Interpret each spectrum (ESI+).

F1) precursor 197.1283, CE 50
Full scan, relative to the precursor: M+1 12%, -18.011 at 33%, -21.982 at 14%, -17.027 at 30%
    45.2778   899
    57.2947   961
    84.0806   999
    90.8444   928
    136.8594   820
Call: Composition C10H17N2O2+; not identified further. May be an in-source fragment. Much of the strong signal is not assigned to this ion. It comes off at 10.5 min.

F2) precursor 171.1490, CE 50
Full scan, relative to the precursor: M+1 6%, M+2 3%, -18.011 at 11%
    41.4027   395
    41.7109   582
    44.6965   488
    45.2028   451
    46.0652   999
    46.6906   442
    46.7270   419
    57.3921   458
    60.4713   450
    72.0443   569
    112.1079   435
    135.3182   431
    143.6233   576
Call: Likely formula C9H18N2O ([M+H]+, ion C9H19N2O+). Much of the strong signal is not assigned to this ion. It comes off at 10.5 min.

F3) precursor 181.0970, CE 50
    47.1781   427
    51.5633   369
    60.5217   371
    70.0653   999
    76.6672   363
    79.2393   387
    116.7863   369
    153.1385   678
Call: Tentative composition C9H13N2O2+. Much of the strong signal is not assigned to this ion. The spectrum may be mixed. It comes off at 10.5 min.

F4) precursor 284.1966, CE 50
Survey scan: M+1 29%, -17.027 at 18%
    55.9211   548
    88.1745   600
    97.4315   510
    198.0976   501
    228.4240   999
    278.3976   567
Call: Tentative composition C14H26N3O3+. Another ion of the same compound would help confirm this. Much of the strong signal is not assigned to this ion. It comes off at 10.5 min.

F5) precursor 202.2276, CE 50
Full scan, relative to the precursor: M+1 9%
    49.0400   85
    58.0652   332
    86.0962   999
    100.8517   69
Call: Likely formula C11H27N3 ([M+H]+, ion C11H28N3+). Confidence 0.72. It comes off at 10.5 min.
Ranked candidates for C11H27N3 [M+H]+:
  2,6,10-Trimethyl-2,6,10-triazaundecane, CN(C)CCCN(C)CCCN(C)C: 37%
  not listed: 63%
Peak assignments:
  58.0652 C3H8N+
  86.0962 C5H12N+

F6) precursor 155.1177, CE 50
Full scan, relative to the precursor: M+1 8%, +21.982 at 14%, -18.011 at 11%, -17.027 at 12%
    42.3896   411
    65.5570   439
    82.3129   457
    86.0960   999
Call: Composition C8H15N2O+; not identified further. This scan alone may not settle the call. Much of the strong signal is not assigned to this ion. It comes off at 10.5 min.

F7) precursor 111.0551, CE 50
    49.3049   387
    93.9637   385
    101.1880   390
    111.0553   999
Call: Tentative composition C5H7N2O+. May be an in-source fragment. The spectrum may be mixed. It comes off at 10.5 min.

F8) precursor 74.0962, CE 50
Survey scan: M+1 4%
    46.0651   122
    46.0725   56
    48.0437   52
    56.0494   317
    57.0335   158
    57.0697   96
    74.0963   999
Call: Likely formula C4H11N ([M+H]+, ion C4H12N+). It comes off at 10.5 min.

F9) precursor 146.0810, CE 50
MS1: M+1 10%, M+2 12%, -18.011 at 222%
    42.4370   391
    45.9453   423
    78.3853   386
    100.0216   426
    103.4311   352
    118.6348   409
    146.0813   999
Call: Composition C6H12NO3+; not identified further. This scan alone may not settle the call. Much of the strong signal is not assigned to this ion. It comes off at 10.5 min.

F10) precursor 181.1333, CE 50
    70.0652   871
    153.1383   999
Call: Composition C10H17N2O+; not identified further. Confidence 1.00. The spectrum may be mixed. It comes off at 10.5 min.
Peak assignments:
  70.0652 C4H8N+
  153.1383 C9H17N2+ (loss of CO)

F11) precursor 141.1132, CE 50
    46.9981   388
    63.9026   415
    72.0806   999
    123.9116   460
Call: Likely formula C6H12N4 ([M+H]+, ion C6H13N4+). Much of the strong signal is not assigned to this ion. The spectrum may be mixed. It comes off at 10.6 min.

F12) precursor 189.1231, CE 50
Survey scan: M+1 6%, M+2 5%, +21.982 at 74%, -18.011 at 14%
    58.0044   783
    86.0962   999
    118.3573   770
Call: Likely formula C8H16N2O3 ([M+H]+, ion C8H17N2O3+). Likely class: Carboxylic acids and derivatives. This scan alone may not settle the call. Confidence 0.85. It comes off at 10.6 min.
Ranked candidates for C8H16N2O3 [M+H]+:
  Gly-Ile, CCC(C)C(NC(=O)CN)C(=O)O: 26%
  not listed: 74%
Peak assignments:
  86.0962 C5H12N+

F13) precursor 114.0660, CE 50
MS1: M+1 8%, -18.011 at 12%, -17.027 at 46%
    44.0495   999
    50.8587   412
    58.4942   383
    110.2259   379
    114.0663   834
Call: Tentative composition C4H8N3O+. May be an in-source fragment. It comes off at 10.6 min.

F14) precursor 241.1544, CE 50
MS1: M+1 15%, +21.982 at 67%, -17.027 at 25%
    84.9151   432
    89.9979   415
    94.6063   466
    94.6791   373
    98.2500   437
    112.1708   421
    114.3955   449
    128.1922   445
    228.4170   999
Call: Composition C12H21N2O3+; not identified further. This scan alone may not settle the call. Much of the strong signal is not assigned to this ion. It comes off at 10.6 min.

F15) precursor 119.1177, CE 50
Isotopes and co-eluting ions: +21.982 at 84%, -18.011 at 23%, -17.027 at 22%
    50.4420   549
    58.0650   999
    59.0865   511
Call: Likely formula C5H14N2O ([M+H]+, ion C5H15N2O+). This scan alone may not settle the call. Confidence 0.86. It comes off at 10.6 min.
Peak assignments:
  58.0650 C3H8N+ (loss of C2H7NO)
  59.0865 C4H11+ (loss of CH4N2O)

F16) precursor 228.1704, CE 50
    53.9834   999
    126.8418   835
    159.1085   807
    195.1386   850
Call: Composition C11H22N3O2+; not identified further. This scan alone may not settle the call. Much of the strong signal is not assigned to this ion. The spectrum may be mixed. It comes off at 10.6 min.

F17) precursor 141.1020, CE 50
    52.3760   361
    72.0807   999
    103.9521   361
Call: Composition C7H13N2O+; not identified further. This scan alone may not settle the call. Confidence 0.97. The spectrum may be mixed. It comes off at 10.6 min.
Peak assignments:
  72.0807 C4H10N+ (loss of C3H3NO)

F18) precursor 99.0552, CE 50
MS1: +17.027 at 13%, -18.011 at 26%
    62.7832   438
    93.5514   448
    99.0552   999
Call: Tentative composition C4H7N2O+. May be an in-source fragment. It comes off at 10.6 min.

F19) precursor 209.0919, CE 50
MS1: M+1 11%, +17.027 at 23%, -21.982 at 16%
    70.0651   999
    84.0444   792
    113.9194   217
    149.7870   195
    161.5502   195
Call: Composition C10H13N2O3+; not identified further. Confidence 0.93. It comes off at 10.6 min.
Peak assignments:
  70.0651 C4H8N+
  84.0444 C4H6NO+

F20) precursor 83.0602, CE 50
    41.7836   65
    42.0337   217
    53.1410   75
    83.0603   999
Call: Composition C4H7N2+; not identified further. This scan alone may not settle the call. Confidence 0.98. It comes off at 10.6 min.
Peak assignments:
  42.0337 C2H4N+ (loss of C2H3N)
  83.0603 C4H7N2+ (precursor)

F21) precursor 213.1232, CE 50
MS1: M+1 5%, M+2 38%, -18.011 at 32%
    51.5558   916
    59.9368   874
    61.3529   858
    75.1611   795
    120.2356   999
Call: Composition C10H17N2O3+; not identified further. This scan alone may not settle the call. Much of the strong signal is not assigned to this ion. It comes off at 10.6 min.

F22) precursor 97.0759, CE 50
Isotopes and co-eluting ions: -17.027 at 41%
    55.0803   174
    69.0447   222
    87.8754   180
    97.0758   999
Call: Likely formula C5H8N2 ([M+H]+, ion C5H9N2+). It comes off at 10.7 min.

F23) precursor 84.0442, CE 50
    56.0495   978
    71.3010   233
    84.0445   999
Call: Composition C4H6NO+; not identified further. This scan alone may not settle the call. Confidence 0.98. The spectrum may be mixed. It comes off at 10.7 min.
Peak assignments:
  56.0495 C3H6N+ (loss of CO)
  84.0445 C4H6NO+ (precursor)

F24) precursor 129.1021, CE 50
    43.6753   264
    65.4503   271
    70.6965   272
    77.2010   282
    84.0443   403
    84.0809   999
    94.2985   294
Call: Likely formula C6H12N2O ([M+H]+, ion C6H13N2O+). Confidence 0.70. The spectrum may be mixed. It comes off at 10.7 min.
Peak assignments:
  84.0443 C4H6NO+ (loss of C2H7N)
  84.0809 C5H10N+ (loss of CH3NO)

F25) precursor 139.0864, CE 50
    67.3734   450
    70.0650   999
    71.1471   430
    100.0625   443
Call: Composition C7H11N2O+; not identified further. Another ion of the same compound would help confirm this. Confidence 0.98. The spectrum may be mixed. It comes off at 10.7 min.
Peak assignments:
  70.0650 C4H8N+ (loss of C3H3NO)

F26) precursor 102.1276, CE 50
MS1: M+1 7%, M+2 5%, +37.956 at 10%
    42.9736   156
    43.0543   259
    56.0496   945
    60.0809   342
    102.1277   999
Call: Likely formula C6H15N ([M+H]+, ion C6H16N+). It comes off at 10.7 min.

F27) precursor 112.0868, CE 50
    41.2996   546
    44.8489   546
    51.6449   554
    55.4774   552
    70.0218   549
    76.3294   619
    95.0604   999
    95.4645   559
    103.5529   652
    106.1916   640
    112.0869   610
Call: Composition C5H10N3+; not identified further. This scan alone may not settle the call. Much of the strong signal is not assigned to this ion. The spectrum may be mixed. It comes off at 10.7 min.

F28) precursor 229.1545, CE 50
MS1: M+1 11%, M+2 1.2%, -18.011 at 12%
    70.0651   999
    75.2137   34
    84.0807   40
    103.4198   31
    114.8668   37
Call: Tentative composition C11H21N2O3+. Confidence 0.81. It comes off at 10.7 min.
Peak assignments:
  70.0651 C4H8N+
  84.0807 C5H10N+

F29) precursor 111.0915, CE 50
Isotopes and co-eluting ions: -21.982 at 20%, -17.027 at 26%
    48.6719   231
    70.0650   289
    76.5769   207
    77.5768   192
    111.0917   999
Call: Composition C6H11N2+; not identified further. This scan alone may not settle the call. It comes off at 10.7 min.

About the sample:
MS platform: Thermo Orbitrap Exploris 240
Sample: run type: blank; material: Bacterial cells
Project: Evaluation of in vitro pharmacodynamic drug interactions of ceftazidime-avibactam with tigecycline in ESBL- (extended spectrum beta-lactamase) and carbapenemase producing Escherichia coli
